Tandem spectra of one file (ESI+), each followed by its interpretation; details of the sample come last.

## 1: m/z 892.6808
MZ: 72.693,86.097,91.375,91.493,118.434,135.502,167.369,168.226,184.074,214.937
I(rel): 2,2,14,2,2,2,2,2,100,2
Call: Ion C52H95NO8P+, likely [M+H]+ of C52H94NO8P; structure open. Likely class: Glycerophospholipids.
Fragment ions: 184.074: C5H15NO4P+

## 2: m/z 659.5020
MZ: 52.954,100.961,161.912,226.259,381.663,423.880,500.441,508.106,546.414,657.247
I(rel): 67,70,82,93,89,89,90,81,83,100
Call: Composition C39H72KO5+; not identified further. This ion alone may not settle the call. Some main peaks are unassigned, so the spectrum may be mixed.

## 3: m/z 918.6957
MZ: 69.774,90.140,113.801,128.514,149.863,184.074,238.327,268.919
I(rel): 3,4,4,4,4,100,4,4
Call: Probably PC 46:6, C54H96NO8P, as [M+H]+.
Fragment ions: 184.074: C5H15NO4P+

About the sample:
Source: Homo sapiens
Instrument: Thermo Q Exactive Orbitrap
Sample metadata: strain: 22Rv1; material: prostate cancer cells; extract: butanol-methanol 1:1; genotype: THEM6 knockout 2 (CRISPR); condition: 22rv1_T6_KO2; chromatography: Reversed phase; Acquity CSH C18 (100 x 2.1mm, 1.7um)
Project: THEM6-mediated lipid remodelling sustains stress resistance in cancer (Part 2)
